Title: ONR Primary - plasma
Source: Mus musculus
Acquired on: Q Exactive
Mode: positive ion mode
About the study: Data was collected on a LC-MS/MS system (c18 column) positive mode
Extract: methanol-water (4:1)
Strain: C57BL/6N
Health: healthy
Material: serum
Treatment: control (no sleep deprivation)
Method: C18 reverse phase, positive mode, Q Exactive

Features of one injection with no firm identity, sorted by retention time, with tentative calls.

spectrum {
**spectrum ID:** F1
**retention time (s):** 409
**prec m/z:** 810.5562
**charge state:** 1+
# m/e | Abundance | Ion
57.0704 | 105 | C4H9+
71.0858 | 290 | C5H11+
85.1012 | 190 | C6H13+
87.0440 | 287 | C4H7O2+
89.0597 | 1000 | C4H9O2+
121.0645 | 117 | C8H9O+
130.0862 | 40 | 
131.0702 | 88 | C6H11O3+
133.0859 | 558 | C6H13O3+
147.0804 | 88 | C10H11O+
149.0959 | 22 | 
163.1121 | 21 | 
165.0910 | 54 | C10H13O2+
175.0958 | 44 | C8H15O4+
177.1120 | 141 | C8H17O4+
191.1061 | 21 | 
247.2052 | 157 | C17H27O+
273.2197 | 39 | 
291.2308 | 168 | C19H31O2+
}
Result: [M+NH4]+ of C41H76O14; a weak lead is CCCCCCCCCc1ccc(OCCOCCOCCOCCOCCOCCOCCOCCOCCOCCOCCOCCOCCO)cc1 or something close to it. (p = 0.52).
Structure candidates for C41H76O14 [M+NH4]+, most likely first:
  CCCCCCCCCc1ccc(OCCOCCOCCOCCOCCOCCOCCOCCOCCOCCOCCOCCOCCO)cc1 (23%)
  CCCCCCC(C)(C)c1ccc(OCCOCCOCCOCCOCCOCCOCCOCCOCCOCCOCCOCCOCCO)cc1 (5%)
  CCC(C)CCC(CC)c1ccc(OCCOCCOCCOCCOCCOCCOCCOCCOCCOCCOCCOCCOCCO)cc1 (5%)
  CCCCCC(C)(CC)c1ccc(OCCOCCOCCOCCOCCOCCOCCOCCOCCOCCOCCOCCOCCO)cc1 (3%)
  other (64%)

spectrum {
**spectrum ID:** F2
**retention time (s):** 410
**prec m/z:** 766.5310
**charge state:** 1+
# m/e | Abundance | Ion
57.0703 | 163 | C4H9+
71.0858 | 343 | C5H11+
85.1013 | 212 | C6H13+
87.0441 | 264 | C4H7O2+
89.0597 | 1000 | C4H9O2+
121.0648 | 145 | C8H9O+
131.0699 | 83 | C6H11O3+
133.0858 | 557 | C6H13O3+
135.0802 | 41 | C9H11O+
147.0803 | 96 | C10H11O+
149.0959 | 62 | C10H13O+
165.0908 | 74 | C10H13O2+
175.0964 | 49 | C8H15O4+
177.1122 | 138 | C8H17O4+
221.1400 | 32 | 
247.2055 | 171 | C17H27O+
291.2312 | 212 | C19H31O2+
335.2581 | 37 | 
}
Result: [M+NH4]+ of C39H72O13; a weak lead is CCCCCCCCCc1ccc(OCCOCCOCCOCCOCCOCCOCCOCCOCCOCCOCCOCCO)cc1 or something close to it. (p = 0.52).
Structure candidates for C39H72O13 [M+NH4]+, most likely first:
  CCCCCCCCCc1ccc(OCCOCCOCCOCCOCCOCCOCCOCCOCCOCCOCCOCCO)cc1 (33%)
  CCCCCCC(C)(C)c1ccc(OCCOCCOCCOCCOCCOCCOCCOCCOCCOCCOCCOCCO)cc1 (4%)
  other (63%)

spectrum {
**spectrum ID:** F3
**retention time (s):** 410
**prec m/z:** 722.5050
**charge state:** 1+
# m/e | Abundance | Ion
57.0704 | 144 | C4H9+
59.0496 | 21 | 
71.0858 | 352 | C5H11+
85.1013 | 192 | C6H13+
87.0441 | 237 | C4H7O2+
89.0597 | 1000 | C4H9O2+
121.0650 | 103 | C8H9O+
130.0859 | 41 | 
131.0699 | 72 | C6H11O3+
133.0858 | 628 | C6H13O3+
147.0805 | 104 | C10H11O+
149.0960 | 67 | C10H13O+
165.0907 | 51 | C10H13O2+
175.0966 | 48 | C8H15O4+
177.1123 | 129 | C8H17O4+
247.2051 | 173 | C17H27O+
291.2313 | 227 | C19H31O2+
292.2345 | 21 | 
335.2577 | 21 | 
}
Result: [M+NH4]+ of C37H68O12; a weak lead is CCCCCCCCCc1ccc(OCCOCCOCCOCCOCCOCCOCCOCCOCCOCCOCCO)cc1 or something close to it. Likely class: Phenol ethers. (p = 0.53).
Structure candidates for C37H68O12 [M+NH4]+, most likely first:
  CCCCCCCCCc1ccc(OCCOCCOCCOCCOCCOCCOCCOCCOCCOCCOCCO)cc1 (37%)
  CCCCCCC(C)(C)c1ccc(OCCOCCOCCOCCOCCOCCOCCOCCOCCOCCOCCO)cc1 (11%)
  CCC(C)CCC(CC)c1ccc(OCCOCCOCCOCCOCCOCCOCCOCCOCCOCCOCCO)cc1 (6%)
  other (46%)

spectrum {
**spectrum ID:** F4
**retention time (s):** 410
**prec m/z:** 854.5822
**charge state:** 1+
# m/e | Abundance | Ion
57.0704 | 215 | C4H9+
59.0498 | 59 | C3H7O+
61.9705 | 43 | 
71.0858 | 276 | C5H11+
75.0847 | 45 | 
85.1012 | 256 | C6H13+
87.0442 | 397 | C4H7O2+
89.0596 | 1000 | C4H9O2+
121.0642 | 188 | C8H9O+
123.9383 | 56 | 
131.0699 | 102 | C6H11O3+
133.0859 | 701 | C6H13O3+
147.0802 | 92 | C10H11O+
177.1122 | 128 | C8H17O4+
247.2060 | 236 | C17H27O+
291.2313 | 109 | C19H31O2+
595.2681 | 69 | 
678.6401 | 62 | 
}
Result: [M+NH4]+ of C43H80O15; a weak lead is CCCCCCCCCc1ccc(OCCOCCOCCOCCOCCOCCOCCOCCOCCOCCOCCOCCOCCOCCO)cc1 or something close to it. (p = 0.52).
Structure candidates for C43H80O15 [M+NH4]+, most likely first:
  CCCCCCCCCc1ccc(OCCOCCOCCOCCOCCOCCOCCOCCOCCOCCOCCOCCOCCOCCO)cc1 (33%)
  CCC(C)CCC(CC)c1ccc(OCCOCCOCCOCCOCCOCCOCCOCCOCCOCCOCCOCCOCCOCCO)cc1 (6%)
  CCCCCCC(C)(C)c1ccc(OCCOCCOCCOCCOCCOCCOCCOCCOCCOCCOCCOCCOCCOCCO)cc1 (4%)
  other (57%)

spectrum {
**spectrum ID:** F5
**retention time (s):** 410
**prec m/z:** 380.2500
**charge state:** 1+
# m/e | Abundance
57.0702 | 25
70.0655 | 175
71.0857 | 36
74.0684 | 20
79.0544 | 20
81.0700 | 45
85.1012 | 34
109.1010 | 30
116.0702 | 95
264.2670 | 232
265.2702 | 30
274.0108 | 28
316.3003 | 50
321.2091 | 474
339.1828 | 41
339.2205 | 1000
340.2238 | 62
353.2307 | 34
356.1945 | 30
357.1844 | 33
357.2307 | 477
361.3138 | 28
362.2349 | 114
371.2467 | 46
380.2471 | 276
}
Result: Small ions: 116.0702 C5H10NO2+, 70.0655 C4H8N+.

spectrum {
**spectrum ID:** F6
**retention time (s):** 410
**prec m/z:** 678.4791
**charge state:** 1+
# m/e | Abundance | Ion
57.0703 | 149 | C4H9+
59.0496 | 60 | C3H7O+
71.0858 | 367 | C5H11+
85.1012 | 223 | C6H13+
87.0441 | 211 | C4H7O2+
89.0597 | 1000 | C4H9O2+
121.0646 | 140 | C8H9O+
130.0861 | 21 | 
131.0703 | 66 | C6H11O3+
133.0858 | 604 | C6H13O3+
135.0805 | 23 | 
147.0804 | 59 | C10H11O+
149.0958 | 59 | C10H13O+
165.0907 | 73 | C10H13O2+
177.1124 | 135 | C8H17O4+
177.1261 | 20 | 
209.1172 | 20 | 
247.2046 | 161 | C17H27O+
291.2316 | 228 | C19H31O2+
335.2557 | 22 | 
}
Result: [M+NH4]+ of C35H64O11; a weak lead is CC(C)CCCCCCc1ccc(OCCOCCOCCOCCOCCOCCOCCOCCOCCOCCO)cc1 or something close to it. Likely class: Phenol ethers. (p = 0.52).
Structure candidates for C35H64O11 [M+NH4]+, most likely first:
  CCCCCCCCCc1ccc(OCCOCCOCCOCCOCCOCCOCCOCCOCCOCCO)cc1 (29%)
  CCCCCCC(C)(C)c1ccc(OCCOCCOCCOCCOCCOCCOCCOCCOCCOCCO)cc1 (14%)
  CC(C)C(C)CC(C)(C)c1ccc(OCCOCCOCCOCCOCCOCCOCCOCCOCCOCCO)cc1 (6%)
  CC(C)CCCCCCc1ccc(OCCOCCOCCOCCOCCOCCOCCOCCOCCOCCO)cc1 (3%)
  other (48%)

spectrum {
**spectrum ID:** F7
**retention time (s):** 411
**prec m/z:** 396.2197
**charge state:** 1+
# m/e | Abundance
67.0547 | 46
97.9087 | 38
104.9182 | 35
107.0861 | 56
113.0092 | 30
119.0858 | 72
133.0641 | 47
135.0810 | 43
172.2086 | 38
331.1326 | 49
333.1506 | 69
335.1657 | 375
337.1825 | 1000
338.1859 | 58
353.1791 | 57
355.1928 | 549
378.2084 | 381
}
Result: Neutral losses: H2O to 378.2084. Small ions: 119.0858 C9H11+.

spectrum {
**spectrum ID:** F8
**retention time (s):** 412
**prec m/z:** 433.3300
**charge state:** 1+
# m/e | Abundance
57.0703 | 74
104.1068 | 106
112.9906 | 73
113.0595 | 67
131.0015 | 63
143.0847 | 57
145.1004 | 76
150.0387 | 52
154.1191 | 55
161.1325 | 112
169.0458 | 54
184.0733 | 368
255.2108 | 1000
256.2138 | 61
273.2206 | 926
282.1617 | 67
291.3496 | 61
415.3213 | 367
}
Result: Small ions: 161.1325 C12H17+, 113.0595 C6H9O2+, 104.1068 C5H14NO+, 57.0703 C4H9+.

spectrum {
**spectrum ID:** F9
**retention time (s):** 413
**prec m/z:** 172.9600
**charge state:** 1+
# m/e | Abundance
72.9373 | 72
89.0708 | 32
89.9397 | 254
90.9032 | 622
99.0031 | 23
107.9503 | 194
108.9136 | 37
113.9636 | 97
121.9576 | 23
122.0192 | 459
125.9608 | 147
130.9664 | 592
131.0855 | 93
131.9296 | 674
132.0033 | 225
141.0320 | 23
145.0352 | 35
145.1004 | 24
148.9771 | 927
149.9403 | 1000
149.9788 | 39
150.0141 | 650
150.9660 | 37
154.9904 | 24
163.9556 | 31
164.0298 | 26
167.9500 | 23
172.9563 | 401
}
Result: Reads as inorganic or metal-containing ion. (p = 0.80)

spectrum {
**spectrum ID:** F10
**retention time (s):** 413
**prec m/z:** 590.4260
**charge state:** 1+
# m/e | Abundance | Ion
57.0703 | 182 | C4H9+
71.0858 | 356 | C5H11+
85.1013 | 259 | C6H13+
87.0440 | 151 | C4H7O2+
89.0597 | 1000 | 
104.1066 | 39 | 
121.0647 | 234 | C8H9O+
130.0859 | 39 | 
131.0699 | 45 | C6H11O3+
133.0858 | 614 | 
147.0802 | 123 | C10H11O+
165.0910 | 177 | C10H13O2+
177.1121 | 138 | 
191.1055 | 23 | 
209.1162 | 48 | C12H17O3+
247.2052 | 219 | C17H27O+
291.2314 | 288 | C19H31O2+
335.2569 | 41 | 
447.2589 | 47 | C22H39O9+ (C9H21N lost)
573.3998 | 35 | 
}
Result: [M+NH4]+ of C31H56O9; a weak lead is CCCCCCCCCc1ccc(OCCOCCOCCOCCOCCOCCOCCOCCO)cc1 or something close to it. Likely class: Phenol ethers. (p = 0.52).
Structure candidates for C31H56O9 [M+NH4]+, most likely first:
  CCCCCCCCCc1ccc(OCCOCCOCCOCCOCCOCCOCCOCCO)cc1 (30%)
  CCCCCCC(C)(C)c1ccc(OCCOCCOCCOCCOCCOCCOCCOCCO)cc1 (20%)
  other (50%)

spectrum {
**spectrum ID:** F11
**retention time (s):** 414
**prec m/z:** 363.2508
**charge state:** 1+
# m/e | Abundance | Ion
57.0704 | 48 | C4H9+
80.0144 | 34 | 
85.0963 | 43 | 
112.0282 | 79 | 
117.1341 | 35 | 
321.2402 | 302 | C18H34NaO3+ (C2H2O lost)
322.2399 | 374 | 
363.2509 | 1000 | precursor
}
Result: Tentative composition C20H36NaO4+. This scan alone may not settle the call. (p = 0.65)

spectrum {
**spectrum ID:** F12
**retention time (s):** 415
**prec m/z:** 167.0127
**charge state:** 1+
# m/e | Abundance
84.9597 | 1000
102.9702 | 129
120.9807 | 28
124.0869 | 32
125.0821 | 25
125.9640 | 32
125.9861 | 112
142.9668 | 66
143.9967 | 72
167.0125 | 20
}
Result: Reads as inorganic or metal-containing ion. (p = 0.80)

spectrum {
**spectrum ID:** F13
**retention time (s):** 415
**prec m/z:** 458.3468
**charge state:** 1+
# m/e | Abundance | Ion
57.0703 | 186 | C4H9+
59.0696 | 42 | 
71.0858 | 687 | C5H11+
85.1011 | 406 | C6H13+
87.0442 | 56 | C4H7O2+
89.0597 | 1000 | 
93.0700 | 68 | C7H9+
106.0263 | 53 | 
116.0778 | 49 | 
121.0646 | 710 | C8H9O+
133.0857 | 685 | 
135.8969 | 48 | 
147.0802 | 68 | C10H11O+
165.0912 | 481 | C10H13O2+
177.1116 | 192 | 
209.1185 | 75 | 
247.2055 | 113 | C17H27O+
291.2318 | 239 | 
303.1820 | 62 | 
315.1785 | 670 | 
416.2404 | 239 | 
}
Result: [M+NH4]+ of C25H44O6; a weak lead is CCCCCCCCCc1ccc(OCCOCCOCCOCCOCCO)cc1 or something close to it. Likely class: Benzene and substituted derivatives. (p = 0.51).
Structure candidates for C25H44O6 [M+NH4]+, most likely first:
  CCCCCCCCCc1ccc(OCCOCCOCCOCCOCCO)cc1 (17%)
  CCCCCCC(C)(C)c1ccc(OCCOCCOCCOCCOCCO)cc1 (13%)
  other (70%)

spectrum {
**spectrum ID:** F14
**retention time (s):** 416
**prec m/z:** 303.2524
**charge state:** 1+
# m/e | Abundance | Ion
57.0703 | 1000 | C4H9+
67.0545 | 246 | C5H7+
69.0702 | 431 | C5H9+
71.0858 | 722 | C5H11+
81.0698 | 506 | C6H9+
83.0855 | 360 | C6H11+
84.9596 | 723 | 
85.1012 | 439 | C6H13+
91.0542 | 110 | C7H7+
93.0699 | 135 | C7H9+
95.0854 | 879 | C7H11+
107.0857 | 295 | C8H11+ (C9H24O4 lost)
109.1010 | 367 | C8H13+ (C9H22O4 lost)
111.1169 | 99 | C8H15+ (C9H20O4 lost)
123.1168 | 134 | C9H15+ (C8H20O4 lost)
131.0857 | 104 | C10H11+ (C7H24O4 lost)
133.1009 | 147 | C10H13+ (C7H22O4 lost)
135.1163 | 156 | C10H15+ (C7H20O4 lost)
159.1168 | 111 | C12H15+ (C5H20O4 lost)
173.1330 | 96 | 
199.0645 | 305 | 
211.2057 | 133 | C14H27O+ (C3H8O3 lost)
215.1798 | 93 | C16H23+ (CH12O4 lost)
217.0747 | 122 | 
239.0967 | 105 | 
256.8797 | 155 | 
263.2377 | 108 | 
285.2428 | 528 | C17H33O3+ (H2O lost)
}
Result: Likely formula C17H34O4 ([M+H]+, ion C17H35O4+). Likely class: Glycerolipids. (p = 0.96)

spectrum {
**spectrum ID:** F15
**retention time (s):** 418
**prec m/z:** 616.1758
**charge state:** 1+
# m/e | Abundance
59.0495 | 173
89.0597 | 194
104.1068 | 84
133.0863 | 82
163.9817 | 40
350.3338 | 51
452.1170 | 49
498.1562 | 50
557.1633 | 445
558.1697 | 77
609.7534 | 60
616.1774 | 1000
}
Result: Small ions: 133.0863 C6H13O3+, 104.1068 C5H14NO+, 89.0597 C4H9O2+, 59.0495 C3H7O+. Formula candidates: C19H40NO17P2+ (score 0.08, explains 87%).
